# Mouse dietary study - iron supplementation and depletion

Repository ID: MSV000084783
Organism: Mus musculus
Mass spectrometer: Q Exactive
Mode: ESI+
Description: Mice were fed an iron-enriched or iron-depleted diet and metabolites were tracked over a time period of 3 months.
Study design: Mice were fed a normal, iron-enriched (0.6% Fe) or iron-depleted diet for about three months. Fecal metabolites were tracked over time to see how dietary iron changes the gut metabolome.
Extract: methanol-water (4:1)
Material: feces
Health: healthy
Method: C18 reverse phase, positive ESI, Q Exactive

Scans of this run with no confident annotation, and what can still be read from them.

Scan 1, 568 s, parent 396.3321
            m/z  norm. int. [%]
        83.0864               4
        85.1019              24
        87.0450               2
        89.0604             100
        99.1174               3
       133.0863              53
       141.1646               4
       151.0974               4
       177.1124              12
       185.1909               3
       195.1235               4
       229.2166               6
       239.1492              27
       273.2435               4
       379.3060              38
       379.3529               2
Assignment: Tentatively 2-[2-[2-[2-(2-decoxyethoxy)ethoxy]ethoxy]ethoxy]ethanol, CCCCCCCCCCOCCOCCOCCOCCOCCO or a related isomer (C20H42O6, [M+NH4]+). Class: Organooxygen compounds. (p = 0.51).
Peak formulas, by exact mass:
- m/z 85.1019 C6H13+
- m/z 89.0604 C4H9O2+
- m/z 133.0863 C6H13O3+
- m/z 151.0974 C6H15O4+
- m/z 177.1124 C8H17O4+
- m/z 239.1492 C10H23O6+
- m/z 379.3060 C20H43O6+ (loss of NH3)
Ranked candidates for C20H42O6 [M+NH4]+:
- 0.51 2-[2-[2-[2-(2-decoxyethoxy)ethoxy]ethoxy]ethoxy]ethanol, CCCCCCCCCCOCCOCCOCCOCCOCCO
- 0.06 CCCCC(C)CCCCOCCOCCOCCOCCOCCO
- 0.05 CCCCCCC(C)CCOCCOCCOCCOCCOCCO
- 0.04 CC(C)CCCCCCCOCCOCCOCCOCCOCCO
- 0.04 CCCCCC(C)CCCOCCOCCOCCOCCOCCO
- 0.30 not listed

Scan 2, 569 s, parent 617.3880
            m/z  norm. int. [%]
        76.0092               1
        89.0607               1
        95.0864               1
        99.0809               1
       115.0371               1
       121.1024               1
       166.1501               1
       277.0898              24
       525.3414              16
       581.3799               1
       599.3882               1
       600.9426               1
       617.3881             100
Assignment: Best ion formula, uncertain: C30H58NaO11+. (p = 0.58).
Peak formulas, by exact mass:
- m/z 95.0864 C7H11+
- m/z 99.0809 C6H11O+
- m/z 115.0371 C3H8NaO3+
- m/z 121.1024 C9H13+
- m/z 277.0898 C9H18NaO8+
- m/z 525.3414 C27H50NaO8+ (loss of C3H8O3)
- m/z 617.3881 C30H58NaO11+ (precursor)

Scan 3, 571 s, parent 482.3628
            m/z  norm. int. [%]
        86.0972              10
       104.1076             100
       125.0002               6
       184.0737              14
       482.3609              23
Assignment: Probably LPC O-16:0, C24H52NO6P, as [M+H]+. (p = 0.84).
Peak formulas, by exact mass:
- m/z 86.0972 C5H12N+
- m/z 104.1076 C5H14NO+
- m/z 125.0002 C2H6O4P+
- m/z 184.0737 C5H15NO4P+
- m/z 482.3609 C24H53NO6P+ (precursor)

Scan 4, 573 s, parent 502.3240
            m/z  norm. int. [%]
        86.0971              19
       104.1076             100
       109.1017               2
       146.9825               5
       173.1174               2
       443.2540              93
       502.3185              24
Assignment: Best ion formula, uncertain: C23H44N5O7+. This spectrum alone may not be enough to confirm it. (p = 0.72).
Peak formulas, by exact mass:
- m/z 86.0971 C5H12N+
- m/z 104.1076 C5H14NO+

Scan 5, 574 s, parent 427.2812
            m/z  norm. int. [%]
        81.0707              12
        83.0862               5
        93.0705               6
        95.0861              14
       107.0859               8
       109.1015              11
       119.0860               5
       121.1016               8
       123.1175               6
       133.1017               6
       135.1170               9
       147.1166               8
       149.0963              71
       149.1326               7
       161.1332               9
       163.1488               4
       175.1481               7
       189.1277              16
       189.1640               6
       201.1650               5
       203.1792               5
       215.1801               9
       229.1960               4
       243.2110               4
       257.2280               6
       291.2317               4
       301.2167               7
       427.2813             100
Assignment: C25H40NaO4+; most likely C25H40O4 as [M+Na]+. No structure assigned. (p = 0.77).
Peak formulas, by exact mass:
- m/z 81.0707 C6H9+
- m/z 83.0862 C6H11+
- m/z 93.0705 C7H9+
- m/z 95.0861 C7H11+
- m/z 107.0859 C8H11+
- m/z 109.1015 C8H13+
- m/z 119.0860 C9H11+
- m/z 121.1016 C9H13+
- m/z 123.1175 C9H15+
- m/z 133.1017 C10H13+
- m/z 135.1170 C10H15+
- m/z 147.1166 C11H15+
- m/z 149.0963 C10H13O+
- m/z 149.1326 C11H17+
- m/z 161.1332 C12H17+
- m/z 163.1488 C12H19+
- m/z 175.1481 C13H19+
- m/z 189.1277 C13H17O+
- m/z 189.1640 C14H21+
- m/z 201.1650 C15H21+
- m/z 215.1801 C16H23+
- m/z 229.1960 C17H25+
- m/z 243.2110 C18H27+
- m/z 257.2280 C19H29+
- m/z 301.2167 C20H29O2+
- m/z 427.2813 C25H40NaO4+ (precursor)

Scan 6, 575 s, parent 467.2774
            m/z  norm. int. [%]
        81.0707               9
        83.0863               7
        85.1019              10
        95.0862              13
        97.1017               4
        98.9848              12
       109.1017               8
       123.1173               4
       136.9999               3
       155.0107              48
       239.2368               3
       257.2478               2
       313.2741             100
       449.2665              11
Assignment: Best ion formula, uncertain: C22H44O8P+. (p = 0.68).
Peak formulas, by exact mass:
- m/z 81.0707 C6H9+
- m/z 83.0863 C6H11+
- m/z 85.1019 C6H13+
- m/z 95.0862 C7H11+
- m/z 98.9848 H4O4P+
- m/z 109.1017 C8H13+
- m/z 155.0107 C3H8O5P+
- m/z 313.2741 C19H37O3+
- m/z 449.2665 C22H42O7P+ (loss of H2O)

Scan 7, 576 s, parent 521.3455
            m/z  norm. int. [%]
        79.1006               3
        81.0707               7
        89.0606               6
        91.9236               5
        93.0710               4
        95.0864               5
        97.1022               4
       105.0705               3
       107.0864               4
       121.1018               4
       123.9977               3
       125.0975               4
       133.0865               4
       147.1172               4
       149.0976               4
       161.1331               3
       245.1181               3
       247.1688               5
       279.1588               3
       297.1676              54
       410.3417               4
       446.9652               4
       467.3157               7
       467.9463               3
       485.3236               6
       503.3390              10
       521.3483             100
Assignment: C28H50NaO7+; most likely C28H50O7 as [M+Na]+. No structure assigned. (p = 0.81).
Peak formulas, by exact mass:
- m/z 81.0707 C6H9+
- m/z 93.0710 C7H9+
- m/z 95.0864 C7H11+
- m/z 97.1022 C7H13+
- m/z 105.0705 C8H9+
- m/z 107.0864 C8H11+
- m/z 121.1018 C9H13+
- m/z 125.0975 C8H13O+
- m/z 147.1172 C11H15+
- m/z 149.0976 C10H13O+
- m/z 161.1331 C12H17+
- m/z 245.1181 C15H17O3+
- m/z 247.1688 C14H24NaO2+
- m/z 279.1588 C14H24NaO4+
- m/z 297.1676 C14H26NaO5+
- m/z 521.3483 C28H50NaO7+ (precursor)

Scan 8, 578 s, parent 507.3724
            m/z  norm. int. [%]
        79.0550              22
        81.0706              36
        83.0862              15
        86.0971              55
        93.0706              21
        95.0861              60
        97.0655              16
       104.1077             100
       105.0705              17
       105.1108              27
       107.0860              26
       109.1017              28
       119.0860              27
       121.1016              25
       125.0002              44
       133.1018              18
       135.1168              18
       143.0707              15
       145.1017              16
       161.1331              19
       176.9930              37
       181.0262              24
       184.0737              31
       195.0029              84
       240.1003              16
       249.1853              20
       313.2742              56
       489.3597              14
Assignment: By mass alone: 161.1331 C12H17+, 145.1017 C11H13+, 143.0707 C7H11O3+, 135.1168 C10H15+, 133.1018 C10H13+, 121.1016 C9H13+, 119.0860 C9H11+, 109.1017 C8H13+, 107.0860 C8H11+, 105.0705 C8H9+, 104.1077 C5H14NO+, 97.0655 C6H9O+, 95.0861 C7H11+, 93.0706 C7H9+, 86.0971 C5H12N+, 83.0862 C6H11+, 81.0706 C6H9+, 79.0550 C6H7+.
